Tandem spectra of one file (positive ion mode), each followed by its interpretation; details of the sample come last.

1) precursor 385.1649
367.2102(3.1) 306.9051(2.4) 283.1127(3.4) 231.1024(20.5)(C14H15O3+) 203.1058(2.9) 199.0752(6.0)(C13H11O2+) 195.0602(2.6) 187.0752(4.9)(C12H11O2+) 181.0853(6.0)(C10H13O3+) 179.0703(5.3)(C10H11O3+) 171.0794(4.2) 167.0704(100.0)(C9H11O3+) 107.0487(7.9)(C7H7O+).
Annotation?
Likely formula C22H24O6 ([M+H]+, ion C22H25O6+). It comes off at 2.1 min.

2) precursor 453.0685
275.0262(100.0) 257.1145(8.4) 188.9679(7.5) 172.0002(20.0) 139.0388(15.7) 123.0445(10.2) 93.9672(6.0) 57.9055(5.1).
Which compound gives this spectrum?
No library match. Formula: undetermined. Small ions: 139.0388 C7H7O3+, 123.0445 C7H7O2+. It comes off at 0.5 min.

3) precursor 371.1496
371.1509(100.0)(C21H23O6+ (precursor)) 353.1378(15.6)(C21H21O5+) 339.1221(57.9)(C20H19O5+) 321.1120(21.8)(C20H17O4+) 293.1172(23.2)(C19H17O3+) 279.1021(14.1)(C18H15O3+) 277.0863(40.6)(C18H13O3+) 261.0908(19.5)(C18H13O2+) 235.0861(25.0) 217.0749(30.6) 189.0915(17.2)(C12H13O2+) 167.0704(23.1)(C9H11O3+) 133.0860(14.6) 89.0598(38.0).
Which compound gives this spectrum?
Likely formula C21H22O6 ([M+H]+, ion C21H23O6+). It comes off at 2.5 min.

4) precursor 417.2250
417.2228(100.0)(C22H34NaO6+ (precursor)) 400.0382(2.2) 389.7312(2.5) 358.9847(2.2) 261.9420(2.4) 261.1098(21.9)(C13H18NaO4+) 169.0845(3.3)(C7H14NaO3+) 123.1163(3.3)(C9H15+) 113.0231(5.7)(C5H5O3+) 95.0858(2.8)(C7H11+) 85.0286(14.5)(C4H5O2+) 81.0700(3.4)(C6H9+) 60.0811(2.9) 57.0702(3.2)(C4H9+).
Annotation?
Tentative composition C22H34NaO6+. It comes off at 5.2 min.

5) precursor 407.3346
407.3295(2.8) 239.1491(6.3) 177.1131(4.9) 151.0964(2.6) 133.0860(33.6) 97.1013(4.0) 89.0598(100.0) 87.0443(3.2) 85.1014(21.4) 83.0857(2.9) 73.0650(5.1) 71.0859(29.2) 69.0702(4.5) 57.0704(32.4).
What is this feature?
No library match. Formula: undetermined. Small ions: 133.0860 C6H13O3+, 89.0598 C4H9O2+, 85.1014 C6H13+, 73.0650 C4H9O+, 71.0859 C5H11+, 57.0704 C4H9+. It comes off at 5.9 min.

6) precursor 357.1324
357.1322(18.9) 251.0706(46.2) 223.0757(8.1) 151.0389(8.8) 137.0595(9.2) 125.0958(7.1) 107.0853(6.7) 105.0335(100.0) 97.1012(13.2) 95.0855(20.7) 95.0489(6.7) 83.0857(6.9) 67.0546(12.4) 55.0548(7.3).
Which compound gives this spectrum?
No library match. Formula candidates: C20H21O6+ (score 0.25, explains 85%). Small ions: 125.0958 C8H13O+, 107.0853 C8H11+, 97.1012 C7H13+, 95.0855 C7H11+, 95.0489 C6H7O+, 83.0857 C6H11+, 67.0546 C5H7+, 55.0548 C4H7+. It comes off at 3.8 min.

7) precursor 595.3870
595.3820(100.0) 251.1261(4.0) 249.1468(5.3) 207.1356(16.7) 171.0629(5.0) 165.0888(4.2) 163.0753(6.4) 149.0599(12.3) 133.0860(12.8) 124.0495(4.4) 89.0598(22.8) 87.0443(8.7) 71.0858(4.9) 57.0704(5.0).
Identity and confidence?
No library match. Formula: undetermined. Small ions: 133.0860 C6H13O3+, 89.0598 C4H9O2+, 87.0443 C4H7O2+, 71.0858 C5H11+, 57.0704 C4H9+. It comes off at 5.7 min.

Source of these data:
Sample origin: Homo sapiens
Mass spectrometer: Q Exactive
Treatment: bacteriophage therapy with antibiotics
Material: skin swab
Time: day 14
Extract: ethanol-water (1:1)
Method: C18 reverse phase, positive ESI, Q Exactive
Clinical group: Staphylococcus aureus device infection
Title: Bacteriophage
